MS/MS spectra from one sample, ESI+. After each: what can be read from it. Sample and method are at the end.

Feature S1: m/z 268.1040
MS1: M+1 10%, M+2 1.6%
(152.0568, 100) C5H6N5O+ (*n1cnc2c(O)nc(=N)[nH]c21)
Assignment: [M+H]+ of C10H13N5O4, probably 2'-Deoxyguanosine, N=c1nc(O)c2ncn(C3CC(O)C(CO)O3)c2[nH]1. Class: Purine nucleosides. RT = 4.5 min CE 30.
Candidates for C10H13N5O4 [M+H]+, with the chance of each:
2'-Deoxyguanosine, N=c1nc(O)c2ncn(C3CC(O)C(CO)O3)c2[nH]1, p=0.81
Nc1nc(=O)[nH]c2c1ncn2C1CC(O)C(CO)O1, p=0.05
not listed, p=0.14

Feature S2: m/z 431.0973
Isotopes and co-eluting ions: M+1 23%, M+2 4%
(255.0651, 100) C15H11O4+
Assignment: Likely formula C21H18O10 ([M+H]+, ion C21H19O10+). This scan alone may not settle the call. RT = 4.5 min CE 30.

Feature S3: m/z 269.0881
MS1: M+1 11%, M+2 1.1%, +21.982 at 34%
(137.0460, 100) C5H5N4O+ (*n1cnc2c(=O)nc[nH]c21)
Assignment: [M+H]+ of C10H12N4O5, probably Inosine, O=c1nc[nH]c2c1ncn2C1OC(CO)C(O)C1O. This scan alone may not settle the call. RT = 4.3 min CE 30.
Candidates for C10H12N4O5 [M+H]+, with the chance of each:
Inosine, O=c1nc[nH]c2c1ncn2C1OC(CO)C(O)C1O, p=0.75
Allopurinol riboside, OCC1OC(n2ncc3c(O)ncnc32)C(O)C1O, p=0.03
not listed, p=0.22

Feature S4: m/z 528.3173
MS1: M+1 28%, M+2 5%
(299.2370, 100) C21H31O+;
(492.2780, 72);
(281.2264, 52) C21H29+;
(156.0326, 44);
(335.2580, 40) C21H35O3+;
(337.2526, 39) C24H33O+;
(317.2472, 15) C21H33O2+;
(319.2421, 14) C24H31+;
(209.1325, 10) C16H17+;
(253.1949, 10) C19H25+;
(138.0220, 9);
(227.1425, 7) C16H19O+;
(255.2103, 7) C19H27+;
(199.1481, 6) C15H19+
Assignment: Ion formula probably C27H46NO9+. This spectrum alone may not be enough to confirm it. RT = 4.4 min CE 30.
Candidates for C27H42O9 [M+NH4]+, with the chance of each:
17alpha-hydroxypregnanolone glucuronide, CC(=O)C1(O)CCC2C3CCC4CC(OC5OC(C(=O)O)C(O)C(O)C5O)CCC4(C)C3CCC21C, p=0.14
not listed, p=0.86

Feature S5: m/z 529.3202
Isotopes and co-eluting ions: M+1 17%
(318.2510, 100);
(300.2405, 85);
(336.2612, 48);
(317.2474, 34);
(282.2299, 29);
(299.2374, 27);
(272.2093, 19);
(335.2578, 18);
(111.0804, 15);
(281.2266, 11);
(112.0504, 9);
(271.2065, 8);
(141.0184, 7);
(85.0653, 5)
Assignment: Low-mass fragments fit 141.0184 C6H5O4+, 112.0504 C4H6N3O+, 111.0804 C7H11O+. RT = 4.2 min CE 30.

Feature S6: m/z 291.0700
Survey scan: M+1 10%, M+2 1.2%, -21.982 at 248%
(159.0278, 100) C5H4N4NaO+;
(291.0701, 25) precursor
Assignment: [M+Na]+ of C10H12N4O5, probably Inosine, O=c1nc[nH]c2c1ncn2C1OC(CO)C(O)C1O. Another ion of the same compound would help confirm this. RT = 4.4 min CE 30.

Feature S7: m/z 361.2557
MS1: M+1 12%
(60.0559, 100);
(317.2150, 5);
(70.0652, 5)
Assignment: Unassigned. RT = 4.4 min CE 30.

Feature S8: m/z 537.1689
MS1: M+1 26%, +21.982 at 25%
(137.0459, 100) C5H5N4O+;
(141.0340, 8)
Assignment: Composition C20H25N8O10+; not identified further. This scan alone may not settle the call. RT = 4.3 min CE 30.
Candidates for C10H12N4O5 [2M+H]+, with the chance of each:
Inosine, O=c1nc[nH]c2c1ncn2C1OC(CO)C(O)C1O, p=0.30
not listed, p=0.70

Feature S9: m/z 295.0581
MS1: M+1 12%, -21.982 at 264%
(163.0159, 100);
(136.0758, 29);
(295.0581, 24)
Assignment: Neutral losses: C5H8O4 to 163.0159. Low-mass fragments fit 136.0758 C8H10NO+. Commonly read as 136.0758 (tyrosine immonium), though other structures fit. RT = 4.4 min CE 30.

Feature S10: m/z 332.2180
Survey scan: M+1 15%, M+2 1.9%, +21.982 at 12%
(173.1287, 100) C8H17N2O2+;
(201.1236, 44) C9H17N2O3+;
(86.0969, 23) C5H12N+;
(187.1443, 13) C9H19N2O2+;
(72.0808, 10) C4H10N+;
(101.0711, 8) C4H9N2O+;
(215.1391, 7) C10H19N2O3+;
(128.1071, 6) C7H14NO+;
(74.0601, 5) C3H8NO+
Assignment: Likely formula C15H29N3O5 ([M+H]+, ion C15H30N3O5+). RT = 4.7 min CE 30.
Candidates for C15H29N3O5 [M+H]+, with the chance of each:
Thr-Val-Leu, CC(C)CC(NC(=O)C(NC(=O)C(N)C(C)O)C(C)C)C(=O)O, p=0.20
Thr-Val-Ile, CCC(C)C(NC(=O)C(NC(=O)C(N)C(C)O)C(C)C)C(=O)O, p=0.14
not listed, p=0.66

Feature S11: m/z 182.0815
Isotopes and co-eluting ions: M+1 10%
(96.0447, 100) C5H6NO+ (C4H6O2 lost);
(87.0445, 92) C4H7O2+ (C5H5NO lost);
(182.0814, 60) precursor
Assignment: Composition C9H12NO3+; not identified further. RT = 4.6 min CE 30.
Candidates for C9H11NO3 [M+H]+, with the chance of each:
4-(4-oxo-1-pyridinyl)butanoic acid, O=C(O)CCCn1ccc(=O)cc1, p=0.37
O=C([O-])CCC[n+]1cccc(O)c1 (in silico), p=0.03
not listed, p=0.60

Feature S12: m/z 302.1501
(70.0652, 100) C4H8N+;
(302.1511, 60) precursor;
(86.0968, 56) C5H12N+;
(157.1336, 24);
(185.1285, 16);
(143.1180, 11) C7H15N2O+;
(72.0808, 11) C4H10N+;
(188.0706, 9) C11H10NO2+;
(205.0973, 9) C11H13N2O2+ (C5H7NO lost);
(85.0289, 9) C4H5O2+;
(171.1128, 8) C8H15N2O2+;
(199.1806, 8);
(185.1648, 6);
(189.1236, 5)
Assignment: Ion formula probably C16H20N3O3+. This spectrum alone may not be enough to confirm it. The spectrum may be mixed. RT = 4.5 min CE 30.
Candidates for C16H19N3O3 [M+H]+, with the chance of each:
prolyltryptophan, O=C(O)C(Cc1c[nH]c2ccccc12)NC(=O)C1CCCN1, p=0.51
not listed, p=0.49

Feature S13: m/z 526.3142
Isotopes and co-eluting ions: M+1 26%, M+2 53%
(341.3051, 100) C21H41O3+;
(88.0397, 42) C3H6NO2+;
(421.2715, 24) C21H42O6P+;
(106.0499, 23) C3H8NO3+;
(155.0105, 20) C3H8O5P+;
(57.0702, 14) C4H9+;
(354.3007, 12) C21H40NO3+;
(71.0856, 11) C5H11+;
(98.9844, 8) H4O4P+;
(60.0446, 7) C2H6NO+;
(95.0857, 7) C7H11+;
(85.1016, 6) C6H13+;
(173.0212, 5) C3H10O6P+
Assignment: A weak lead: LPS 18:0, C24H48NO9P, [M+H]+. RT = 4.3 min CE 30.

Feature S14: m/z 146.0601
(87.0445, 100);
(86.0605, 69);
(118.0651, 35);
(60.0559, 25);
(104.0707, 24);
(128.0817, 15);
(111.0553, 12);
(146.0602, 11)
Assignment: Composition C9H8NO+; not identified further. This scan alone may not settle the call. The spectrum may be mixed. RT = 4.8 min CE 30.

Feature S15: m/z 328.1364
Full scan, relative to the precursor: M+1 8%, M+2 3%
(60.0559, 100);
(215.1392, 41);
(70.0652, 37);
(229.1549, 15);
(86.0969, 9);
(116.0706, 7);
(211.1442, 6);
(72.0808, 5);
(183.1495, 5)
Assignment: Low-mass fragments fit 116.0706 C5H10NO2+, 86.0969 C5H12N+, 72.0808 C4H10N+, 70.0652 C4H8N+. Commonly read as 70.0652 (proline immonium), though other structures fit. RT = 4.3 min CE 30.

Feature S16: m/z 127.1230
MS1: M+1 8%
(84.0813, 100) C5H10N+ (C2H5N lost);
(58.0654, 11) C3H8N+ (C4H7N lost);
(127.1230, 5) precursor
Assignment: Likely formula C7H14N2 ([M+H]+, ion C7H15N2+). RT = 4.3 min CE 30.

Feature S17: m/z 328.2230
(60.0559, 100);
(215.1391, 9) C10H19N2O3+;
(70.0652, 8) C4H8N+;
(328.2233, 4) precursor
Assignment: Ion formula probably C16H30N3O4+. The spectrum may be mixed. RT = 4.4 min CE 30.

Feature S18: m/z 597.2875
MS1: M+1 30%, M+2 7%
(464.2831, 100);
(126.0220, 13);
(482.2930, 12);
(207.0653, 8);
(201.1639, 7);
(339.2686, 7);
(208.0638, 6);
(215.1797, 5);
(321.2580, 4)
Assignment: Composition C26H49N2O9S2+; not identified further. RT = 4.6 min CE 30.

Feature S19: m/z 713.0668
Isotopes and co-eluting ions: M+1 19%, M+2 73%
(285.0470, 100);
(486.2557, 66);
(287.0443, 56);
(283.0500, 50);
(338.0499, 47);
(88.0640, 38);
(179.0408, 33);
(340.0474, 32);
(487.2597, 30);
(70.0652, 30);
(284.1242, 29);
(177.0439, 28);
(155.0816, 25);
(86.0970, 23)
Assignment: Low-mass fragments fit 155.0816 C7H11N2O2+, 70.0652 C4H8N+. Commonly read as 70.0652 (proline immonium), though other structures fit. RT = 4.5 min CE 30.

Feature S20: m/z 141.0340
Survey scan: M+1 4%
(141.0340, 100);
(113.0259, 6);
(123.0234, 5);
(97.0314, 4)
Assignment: Likely aluminium adduct ion: AlC2H10O5+. RT = 4.3 min CE 30.

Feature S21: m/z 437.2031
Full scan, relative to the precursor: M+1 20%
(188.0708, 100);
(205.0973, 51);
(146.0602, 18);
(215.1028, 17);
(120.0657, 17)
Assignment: Tentative formulas, best first: C20H29N4O7+ 0.80. If right, neutral C20H28N4O7, [M+H]+. If C20H29N4O7+: fragment formulas: 215.1028 C9H15N2O4+, 205.0973 C11H13N2O2+, 188.0708 C11H10NO2+, 146.0602 C9H8NO+, 120.0657 C4H10NO3+. RT = 4.7 min CE 30.

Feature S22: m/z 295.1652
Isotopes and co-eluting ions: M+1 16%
(86.0969, 100) C5H12N+;
(182.0813, 9) C9H12NO3+;
(295.1655, 8) precursor;
(69.0700, 5) C5H9+
Assignment: [M+H]+ of C15H22N2O4; a weak lead is H-Leu-Tyr-OH, CC(C)CC(N)C(=O)NC(Cc1ccc(O)cc1)C(=O)O or something close to it. Class: Carboxylic acids and derivatives. RT = 4.8 min CE 30.
Candidates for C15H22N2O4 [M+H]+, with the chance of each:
H-Leu-Tyr-OH, CC(C)CC(N)C(=O)NC(Cc1ccc(O)cc1)C(=O)O, p=0.65
Ile-Tyr, CCC(C)C(N)C(=O)NC(Cc1ccc(O)cc1)C(=O)O, p=0.11
not listed, p=0.24

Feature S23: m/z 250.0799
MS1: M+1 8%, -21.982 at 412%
(134.0325, 100) C4H5N3NaO+;
(250.0799, 35) precursor
Assignment: Likely formula C9H13N3O4 ([M+Na]+, ion C9H13N3NaO4+). This scan alone may not settle the call. RT = 4.3 min CE 30.
Candidates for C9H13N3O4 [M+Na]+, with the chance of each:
Deoxycytidine, N=c1ccn(C2CC(O)C(CO)O2)c(O)n1, p=0.28
Nc1ccn(C2OC(CO)CC2O)c(=O)n1, p=0.03
not listed, p=0.69

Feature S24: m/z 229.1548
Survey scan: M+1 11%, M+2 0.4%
(70.0652, 100) C4H8N+;
(229.1548, 41) precursor
Assignment: [M+H]+ of C11H20N2O3; a weak lead is Pro-ile, CCC(C)C(NC(=O)C1CCCN1)C(=O)O or something close to it. Class: Carboxylic acids and derivatives. RT = 4.5 min CE 30.
Candidates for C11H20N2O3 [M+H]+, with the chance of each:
Pro-ile, CCC(C)C(NC(=O)C1CCCN1)C(=O)O, p=0.37
not listed, p=0.63

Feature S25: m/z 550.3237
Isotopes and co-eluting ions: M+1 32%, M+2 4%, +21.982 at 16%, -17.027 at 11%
(173.0923, 100) C7H13N2O3+;
(86.0969, 95) C5H12N+;
(185.1650, 84) C10H21N2O+;
(213.1599, 74) C11H21N2O2+;
(145.0973, 72) C6H13N2O2+;
(338.1711, 67) C16H24N3O5+;
(72.0808, 65) C4H10N+;
(367.2342, 62) C18H31N4O4+;
(166.0864, 51) C9H12NO2+;
(314.2073, 49) C15H28N3O4+;
(296.1965, 27) C15H26N3O3+;
(385.2446, 23) C18H33N4O5+;
(120.0809, 18) C8H10N+;
(237.1240, 16) C12H17N2O3+
Assignment: Likely formula C27H43N5O7 ([M+H]+, ion C27H44N5O7+). RT = 4.8 min CE 30.

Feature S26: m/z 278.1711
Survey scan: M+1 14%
(120.0656, 100) C4H10NO3+;
(215.1029, 79) C9H15N2O4+ (C2H9NO lost);
(74.0601, 19) C3H8NO+;
(114.0549, 17) C5H8NO2+;
(86.0605, 12) C4H8NO+;
(173.0915, 11) C7H13N2O3+;
(102.0553, 10) C4H8NO2+;
(233.1136, 7) C9H17N2O5+ (C2H7N lost);
(260.1126, 6);
(215.0791, 5);
(130.0507, 5) C5H8NO3+
Assignment: Likely formula C11H20N2O5 ([M+NH4]+, ion C11H24N3O5+). Class: Carboxylic acids and derivatives. RT = 4.7 min CE 30.

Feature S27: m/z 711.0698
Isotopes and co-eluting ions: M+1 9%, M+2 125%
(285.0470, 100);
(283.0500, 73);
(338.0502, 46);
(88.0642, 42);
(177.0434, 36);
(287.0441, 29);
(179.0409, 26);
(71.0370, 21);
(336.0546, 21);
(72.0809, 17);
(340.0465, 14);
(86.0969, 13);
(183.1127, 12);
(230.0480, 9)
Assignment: Low-mass fragments fit 86.0969 C5H12N+, 72.0809 C4H10N+. RT = 4.5 min CE 30.

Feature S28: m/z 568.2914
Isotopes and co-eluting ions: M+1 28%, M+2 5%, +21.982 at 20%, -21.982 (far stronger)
(178.0145, 100);
(413.2662, 68) C24H38NaO4+;
(550.2807, 55) C27H45NNaO7S+ (H2O lost);
(532.2706, 50);
(568.2908, 48) precursor;
(395.2556, 44);
(514.2589, 26);
(160.0039, 15);
(496.2516, 8)
Assignment: [M+Na]+ of C27H47NO8S; best candidate, uncertain: CC(CCC(=O)NC(CO)CS(=O)(=O)O)C1CCC2C3C(O)CC4CC(O)CCC4(C)C3CC(O)C12C. Class: Steroids and steroid derivatives. RT = 4.5 min CE 30.
Candidates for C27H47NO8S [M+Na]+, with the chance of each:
CC(CCC(=O)NC(CO)CS(=O)(=O)O)C1CCC2C3C(O)CC4CC(O)CCC4(C)C3CC(O)C12C, p=0.70
not listed, p=0.30

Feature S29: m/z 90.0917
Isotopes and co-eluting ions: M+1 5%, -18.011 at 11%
(72.0808, 100) C4H10N+ (H2O lost);
(90.0917, 43) precursor;
(70.0652, 7)
Assignment: [M+H]+ of C4H11NO, probably Dimethylethanolamine, CN(C)CCO. RT = 4.3 min CE 30.
Candidates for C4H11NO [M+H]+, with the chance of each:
Dimethylethanolamine, CN(C)CCO, p=0.77
not listed, p=0.23

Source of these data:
MS platform: Thermo Q Exactive HF hybrid Orbitrap
This injection: run type: pooled QC; material: Feces; chromatography: HILIC; XBridge BEH Amide (100 x 2.1mm,2.5um)
Project: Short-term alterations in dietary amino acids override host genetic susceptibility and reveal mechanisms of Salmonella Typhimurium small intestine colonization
